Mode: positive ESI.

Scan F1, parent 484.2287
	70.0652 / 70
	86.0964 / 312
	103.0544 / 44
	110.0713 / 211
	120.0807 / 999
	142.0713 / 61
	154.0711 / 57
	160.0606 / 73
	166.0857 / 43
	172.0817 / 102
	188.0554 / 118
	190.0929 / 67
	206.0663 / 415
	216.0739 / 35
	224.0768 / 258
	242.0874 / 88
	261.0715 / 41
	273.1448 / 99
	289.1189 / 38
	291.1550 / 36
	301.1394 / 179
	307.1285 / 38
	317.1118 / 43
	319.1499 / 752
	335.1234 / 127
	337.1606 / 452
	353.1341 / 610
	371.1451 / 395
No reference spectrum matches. Candidate ion formulas, none certain: C22H34N3O9+ (score 0.55, explains 91%). The first would be C22H33N3O9 as [M+H]+. Assuming C22H34N3O9+: assigned ions: 371.1451 C16H23N2O8+, 353.1341 C16H21N2O7+, 337.1606 C13H25N2O8+, 335.1234 C16H19N2O6+, 319.1499 C13H23N2O7+, 301.1394 C13H21N2O6+, 273.1448 C12H21N2O5+, 261.0715 C9H13N2O7+, 242.0874 C7H16NO8+, 224.0768 C7H14NO7+, 206.0663 C7H12NO6+, 188.0554 C7H10NO5+, 166.0857 C9H12NO2+, 160.0606 C6H10NO4+, 154.0711 C4H12NO5+, 120.0807 C8H10N+, 110.0713 C5H8N3+, 103.0544 C8H7+, 86.0964 C5H12N+, 70.0652 C4H8N+. Elutes at 0.6 min.

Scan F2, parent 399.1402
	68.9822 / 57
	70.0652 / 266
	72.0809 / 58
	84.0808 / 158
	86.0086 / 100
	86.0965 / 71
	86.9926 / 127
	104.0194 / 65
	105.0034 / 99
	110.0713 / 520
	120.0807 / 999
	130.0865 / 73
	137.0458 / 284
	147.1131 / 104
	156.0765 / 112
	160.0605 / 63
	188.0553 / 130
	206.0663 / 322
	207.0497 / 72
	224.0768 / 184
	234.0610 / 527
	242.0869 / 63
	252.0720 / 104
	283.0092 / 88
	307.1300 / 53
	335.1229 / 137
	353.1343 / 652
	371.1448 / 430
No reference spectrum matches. Formula: undetermined. Mass differences fit CO to 371.1448, CH2O2 to 353.1343. Small ions: 160.0605 C6H10NO4+, 156.0765 C6H10N3O2+, 147.1131 C6H15N2O2+, 137.0458 C5H5N4O+, 130.0865 C6H12NO2+, 120.0807 C8H10N+, 110.0713 C5H8N3+, 86.0965 C5H12N+, 84.0808 C5H10N+, 72.0809 C4H10N+, 70.0652 C4H8N+. Elutes at 0.7 min.

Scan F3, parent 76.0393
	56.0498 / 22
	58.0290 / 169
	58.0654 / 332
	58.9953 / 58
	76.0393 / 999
C2H6NO2+; most likely C2H5NO2 as [M+H]+. No structure assigned. Elutes at 0.7 min.

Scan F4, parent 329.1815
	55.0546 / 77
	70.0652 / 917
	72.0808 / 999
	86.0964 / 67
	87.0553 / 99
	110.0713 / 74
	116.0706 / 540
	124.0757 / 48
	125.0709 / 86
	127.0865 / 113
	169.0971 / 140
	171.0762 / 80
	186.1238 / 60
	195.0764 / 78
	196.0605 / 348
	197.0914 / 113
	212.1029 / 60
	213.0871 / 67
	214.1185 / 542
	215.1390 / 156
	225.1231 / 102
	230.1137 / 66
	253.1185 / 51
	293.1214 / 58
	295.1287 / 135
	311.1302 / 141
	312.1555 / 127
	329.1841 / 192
Tentatively Val-Asn-Pro, CC(C)C(N)C(=O)NC(CC(N)=O)C(=O)N1CCCC1C(=O)O or a related isomer (C14H24N4O5, [M+H]+). Elutes at 0.7 min.
Peaks:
  329.1841: precursor
  312.1555: C14H22N3O5+
  253.1185: C12H17N2O4+
  230.1137: C9H16N3O4+
  225.1231: C11H17N2O3+
  215.1390: C10H19N2O3+
  214.1185: C9H16N3O3+
  213.0871: C9H13N2O4+
  212.1029: C9H14N3O3+
  197.0914: C9H13N2O3+
  196.0605: C9H10NO4+
  195.0764: C9H11N2O3+
  186.1238: C8H16N3O2+
  171.0762: C7H11N2O3+
  169.0971: C8H13N2O2+
  127.0865: C6H11N2O+
  125.0709: C6H9N2O+
  124.0757: C7H10NO+
  116.0706: C5H10NO2+
  110.0713: C5H8N3+
  87.0553: C3H7N2O+
  86.0964: C5H12N+
  72.0808: C4H10N+
  70.0652: C4H8N+
  55.0546: C4H7+
Structure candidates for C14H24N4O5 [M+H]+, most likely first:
  Val-Asn-Pro, CC(C)C(N)C(=O)NC(CC(N)=O)C(=O)N1CCCC1C(=O)O: 0.66
  something else: 0.34

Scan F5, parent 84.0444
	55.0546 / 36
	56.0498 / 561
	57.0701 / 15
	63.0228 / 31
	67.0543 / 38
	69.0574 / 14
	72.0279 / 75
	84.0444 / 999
C4H6NO+; most likely C4H5NO as [M+H]+. No structure assigned. Elutes at 0.7 min.
Peaks:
  84.0444: precursor
  56.0498: C3H6N+

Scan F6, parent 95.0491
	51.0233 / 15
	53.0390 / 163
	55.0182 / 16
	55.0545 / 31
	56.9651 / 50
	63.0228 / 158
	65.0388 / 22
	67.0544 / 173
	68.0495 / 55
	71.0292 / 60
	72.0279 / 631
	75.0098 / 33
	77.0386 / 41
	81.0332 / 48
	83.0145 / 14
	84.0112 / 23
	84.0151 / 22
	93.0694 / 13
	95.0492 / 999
Ion formula C6H7O+; adduct and structure open. A better scan would help confirm this. Elutes at 0.7 min.

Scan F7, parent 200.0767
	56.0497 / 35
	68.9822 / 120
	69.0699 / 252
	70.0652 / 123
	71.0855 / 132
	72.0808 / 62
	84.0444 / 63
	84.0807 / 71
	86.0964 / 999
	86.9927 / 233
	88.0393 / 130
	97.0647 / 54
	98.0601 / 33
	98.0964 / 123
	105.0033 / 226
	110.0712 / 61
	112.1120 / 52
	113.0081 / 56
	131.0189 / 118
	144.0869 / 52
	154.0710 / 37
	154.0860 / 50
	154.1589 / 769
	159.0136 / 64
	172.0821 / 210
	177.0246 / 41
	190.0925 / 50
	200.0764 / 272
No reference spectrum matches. Formula: undetermined. Mass differences fit CO to 172.0821. Elutes at 0.7 min.

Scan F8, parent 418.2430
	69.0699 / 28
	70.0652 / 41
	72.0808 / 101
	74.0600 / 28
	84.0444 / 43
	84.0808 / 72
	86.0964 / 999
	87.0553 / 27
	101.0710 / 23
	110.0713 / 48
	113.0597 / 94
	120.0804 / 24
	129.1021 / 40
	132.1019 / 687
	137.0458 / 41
Ion formula probably C20H36NO8+. Elutes at 0.7 min.
Peaks:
  132.1019: C6H14NO2+
  113.0597: C6H9O2+
  86.0964: C5H12N+
  84.0808: C5H10N+
  84.0444: C4H6NO+
  72.0808: C4H10N+
  70.0652: C4H8N+

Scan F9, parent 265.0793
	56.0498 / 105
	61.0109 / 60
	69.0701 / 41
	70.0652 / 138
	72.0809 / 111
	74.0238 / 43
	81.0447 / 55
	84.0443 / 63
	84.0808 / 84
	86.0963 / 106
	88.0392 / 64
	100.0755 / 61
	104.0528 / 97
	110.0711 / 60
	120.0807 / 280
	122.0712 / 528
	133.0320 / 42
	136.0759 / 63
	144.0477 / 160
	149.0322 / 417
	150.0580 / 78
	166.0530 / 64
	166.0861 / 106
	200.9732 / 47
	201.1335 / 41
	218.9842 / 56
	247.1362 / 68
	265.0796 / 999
Ion formula C10H14N2NaO5+; adduct and structure open. Likely class: Pyrimidine nucleosides. Elutes at 0.7 min.
Peaks:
  265.0796: precursor
  166.0861: C9H12NO2+
  149.0322: C5H6N2NaO2+
  136.0759: C8H10NO+
  120.0807: C8H10N+
  100.0755: C5H10NO+
  88.0392: C3H6NO2+
  86.0963: C5H12N+
  84.0808: C5H10N+
  84.0443: C4H6NO+
  81.0447: C4H5N2+
  74.0238: C2H4NO2+
  72.0809: C4H10N+
  70.0652: C4H8N+
  69.0701: C5H9+
  56.0498: C3H6N+

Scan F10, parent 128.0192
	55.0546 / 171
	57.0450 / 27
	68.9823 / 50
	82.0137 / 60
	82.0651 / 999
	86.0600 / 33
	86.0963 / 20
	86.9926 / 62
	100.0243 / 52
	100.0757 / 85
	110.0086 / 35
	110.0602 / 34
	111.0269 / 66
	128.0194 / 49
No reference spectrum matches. Formula: undetermined. Elutes at 0.7 min.

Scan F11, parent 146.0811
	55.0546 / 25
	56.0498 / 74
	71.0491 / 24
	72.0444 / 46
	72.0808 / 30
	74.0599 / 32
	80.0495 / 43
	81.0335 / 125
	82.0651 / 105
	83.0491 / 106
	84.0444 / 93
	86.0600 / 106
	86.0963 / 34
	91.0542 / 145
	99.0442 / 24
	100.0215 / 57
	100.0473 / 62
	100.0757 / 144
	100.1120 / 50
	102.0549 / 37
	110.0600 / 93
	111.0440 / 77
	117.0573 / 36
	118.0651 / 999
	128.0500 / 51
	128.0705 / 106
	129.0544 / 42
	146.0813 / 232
Ion formula probably C6H12NO3+. Elutes at 0.7 min.

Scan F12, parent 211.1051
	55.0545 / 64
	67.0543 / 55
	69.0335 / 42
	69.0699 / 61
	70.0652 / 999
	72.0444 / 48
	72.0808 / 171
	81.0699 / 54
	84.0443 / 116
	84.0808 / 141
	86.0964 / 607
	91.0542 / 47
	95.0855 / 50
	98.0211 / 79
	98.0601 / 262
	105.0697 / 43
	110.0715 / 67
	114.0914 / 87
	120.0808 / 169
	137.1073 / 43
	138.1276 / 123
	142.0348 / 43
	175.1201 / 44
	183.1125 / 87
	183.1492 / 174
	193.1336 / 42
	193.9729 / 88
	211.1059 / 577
Ion formula probably C8H16N2NaO3+. Elutes at 0.8 min.
Peaks:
  211.1059: precursor
  137.1073: C8H13N2+
  120.0808: C8H10N+
  114.0914: C6H12NO+
  105.0697: C8H9+
  98.0601: C5H8NO+
  98.0211: C2H5NNaO2+
  95.0855: C7H11+
  91.0542: C7H7+
  86.0964: C5H12N+
  84.0808: C5H10N+
  84.0443: C4H6NO+
  81.0699: C6H9+
  72.0808: C4H10N+
  72.0444: C3H6NO+
  70.0652: C4H8N+
  69.0699: C5H9+
  69.0335: C4H5O+
  67.0543: C5H7+
  55.0545: C4H7+

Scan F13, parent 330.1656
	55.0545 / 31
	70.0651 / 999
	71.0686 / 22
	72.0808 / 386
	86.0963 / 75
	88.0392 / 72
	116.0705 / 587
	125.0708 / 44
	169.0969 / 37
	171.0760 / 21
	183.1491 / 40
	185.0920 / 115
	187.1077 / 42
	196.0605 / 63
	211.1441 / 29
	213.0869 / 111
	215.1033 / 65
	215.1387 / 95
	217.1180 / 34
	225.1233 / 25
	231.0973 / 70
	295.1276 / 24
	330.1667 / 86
[M+H]+ of C14H23N3O6; probably Val-Asp-Pro, CC(C)C(N)C(=O)NC(CC(=O)O)C(=O)N1CCCC1C(=O)O or a near isomer. Likely class: Carboxylic acids and derivatives. Elutes at 0.8 min.
Peaks:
  330.1667: precursor
  231.0973: C9H15N2O5+
  215.1387: C10H19N2O3+
  215.1033: C9H15N2O4+
  213.0869: C9H13N2O4+
  196.0605: C9H10NO4+
  187.1077: C8H15N2O3+
  185.0920: C8H13N2O3+
  183.1491: C10H19N2O+
  125.0708: C6H9N2O+
  116.0705: C5H10NO2+
  88.0392: C3H6NO2+
  86.0963: C5H12N+
  72.0808: C4H10N+
  70.0651: C4H8N+
Structure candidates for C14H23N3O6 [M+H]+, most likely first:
  Val-Asp-Pro, CC(C)C(N)C(=O)NC(CC(=O)O)C(=O)N1CCCC1C(=O)O: 0.77
  something else: 0.23

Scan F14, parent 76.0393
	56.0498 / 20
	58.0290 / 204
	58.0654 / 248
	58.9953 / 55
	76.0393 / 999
C2H6NO2+; most likely C2H5NO2 as [M+H]+. No structure assigned. Elutes at 0.8 min.

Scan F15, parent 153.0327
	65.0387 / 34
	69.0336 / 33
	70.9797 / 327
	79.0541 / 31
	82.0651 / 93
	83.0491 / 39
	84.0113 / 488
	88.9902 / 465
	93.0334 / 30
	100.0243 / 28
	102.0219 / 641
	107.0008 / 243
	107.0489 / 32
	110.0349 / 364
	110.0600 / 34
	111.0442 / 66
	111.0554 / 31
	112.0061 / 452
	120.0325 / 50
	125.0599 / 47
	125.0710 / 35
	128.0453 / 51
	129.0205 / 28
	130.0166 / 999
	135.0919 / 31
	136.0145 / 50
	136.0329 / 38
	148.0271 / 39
Reads as magnesium adduct ion (MgC5H9N2S+). Elutes at 0.8 min.

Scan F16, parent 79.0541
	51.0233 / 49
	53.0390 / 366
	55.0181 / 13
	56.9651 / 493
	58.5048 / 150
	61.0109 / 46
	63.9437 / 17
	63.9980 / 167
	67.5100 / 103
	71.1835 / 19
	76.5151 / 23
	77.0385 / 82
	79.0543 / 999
Ion formula C6H7+; adduct and structure open. Possibly formed in the source. Elutes at 0.9 min.

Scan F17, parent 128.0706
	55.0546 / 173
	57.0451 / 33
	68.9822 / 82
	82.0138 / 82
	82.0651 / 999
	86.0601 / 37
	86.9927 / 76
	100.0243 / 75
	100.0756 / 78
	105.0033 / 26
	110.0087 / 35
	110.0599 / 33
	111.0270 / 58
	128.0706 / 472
C6H10NO2+; most likely C6H9NO2 as [M+H]+. No structure assigned. Elutes at 0.9 min.
Peaks:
  128.0706: precursor
  100.0756: C5H10NO+
  82.0651: C5H8N+
  55.0546: C4H7+
Structure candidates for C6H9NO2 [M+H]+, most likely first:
  2,3,4,5-tetrahydropyridine-2-carboxylic acid, O=C(O)C1CCCC=N1: 0.15
  something else: 0.85

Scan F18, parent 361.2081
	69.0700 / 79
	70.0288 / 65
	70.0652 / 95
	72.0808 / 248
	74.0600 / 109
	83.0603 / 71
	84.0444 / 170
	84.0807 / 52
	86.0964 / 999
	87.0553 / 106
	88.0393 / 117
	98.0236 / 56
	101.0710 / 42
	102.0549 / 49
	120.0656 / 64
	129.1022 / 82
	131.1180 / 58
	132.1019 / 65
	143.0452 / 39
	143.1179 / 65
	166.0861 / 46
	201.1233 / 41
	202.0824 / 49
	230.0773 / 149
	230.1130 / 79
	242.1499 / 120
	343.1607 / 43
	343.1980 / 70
Tentatively Ile-Gln-Thr, CCC(C)C(N)C(=O)NC(CCC(N)=O)C(=O)NC(C(=O)O)C(C)O or a related isomer (C15H28N4O6, [M+H]+). Elutes at 0.9 min.
Peaks:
  343.1980: C15H27N4O5+
  242.1499: C11H20N3O3+
  230.1130: C9H16N3O4+
  230.0773: C8H12N3O5+
  202.0824: C7H12N3O4+
  201.1233: C9H17N2O3+
  166.0861: C9H12NO2+
  143.1179: C7H15N2O+
  132.1019: C6H14NO2+
  131.1180: C6H15N2O+
  129.1022: C6H13N2O+
  120.0656: C4H10NO3+
  102.0549: C4H8NO2+
  101.0710: C4H9N2O+
  98.0236: C4H4NO2+
  88.0393: C3H6NO2+
  87.0553: C3H7N2O+
  86.0964: C5H12N+
  84.0807: C5H10N+
  84.0444: C4H6NO+
  83.0603: C4H7N2+
  74.0600: C3H8NO+
  72.0808: C4H10N+
  70.0652: C4H8N+
  70.0288: C3H4NO+
  69.0700: C5H9+
Structure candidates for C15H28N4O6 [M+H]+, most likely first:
  Ile-Gln-Thr, CCC(C)C(N)C(=O)NC(CCC(N)=O)C(=O)NC(C(=O)O)C(C)O: 0.25
  Leu-Gln-Thr, CC(C)CC(N)C(=O)NC(CCC(N)=O)C(=O)NC(C(=O)O)C(C)O: 0.07
  something else: 0.68

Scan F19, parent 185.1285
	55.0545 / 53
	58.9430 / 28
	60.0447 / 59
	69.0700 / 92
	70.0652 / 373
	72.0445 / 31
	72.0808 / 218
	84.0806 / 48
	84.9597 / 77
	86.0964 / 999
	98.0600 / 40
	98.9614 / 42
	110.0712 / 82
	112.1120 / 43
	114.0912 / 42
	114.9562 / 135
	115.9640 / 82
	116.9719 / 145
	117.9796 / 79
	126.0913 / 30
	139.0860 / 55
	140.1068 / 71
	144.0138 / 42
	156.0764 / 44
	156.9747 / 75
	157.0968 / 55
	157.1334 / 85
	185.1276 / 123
Ion formula probably C9H17N2O2+. Likely class: Carboxylic acids and derivatives. Elutes at 0.9 min.
Peaks:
  185.1276: precursor
  157.1334: C8H17N2O+
  157.0968: C7H13N2O2+
  140.1068: C8H14NO+
  139.0860: C7H11N2O+
  114.0912: C6H12NO+
  112.1120: C7H14N+
  98.0600: C5H8NO+
  86.0964: C5H12N+
  84.0806: C5H10N+
  72.0808: C4H10N+
  70.0652: C4H8N+
  69.0700: C5H9+
  60.0447: C2H6NO+
  55.0545: C4H7+
Structure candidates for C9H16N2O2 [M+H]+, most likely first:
  3-methyl-6-(2-methylpropyl)piperazine-2,5-dione, CC(C)CC1NC(=O)C(C)NC1=O: 0.11
  3-[(2S)-Butan-2-yl]-6-methylpiperazine-2,5-dione, CCC(C)C1NC(=O)C(C)NC1=O: 0.08
  something else: 0.81

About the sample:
Organism or sample type: Mus musculus
Mass spectrometer: Q Exactive
Study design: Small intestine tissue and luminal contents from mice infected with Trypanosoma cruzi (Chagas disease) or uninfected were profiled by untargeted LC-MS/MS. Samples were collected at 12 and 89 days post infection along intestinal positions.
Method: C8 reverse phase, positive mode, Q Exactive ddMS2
Treatment: Trypanosoma cruzi infection
Time: 12 days post infection
Material: small intestine contents
Project: Mice GIMap Small-Intestine Positive
Accession: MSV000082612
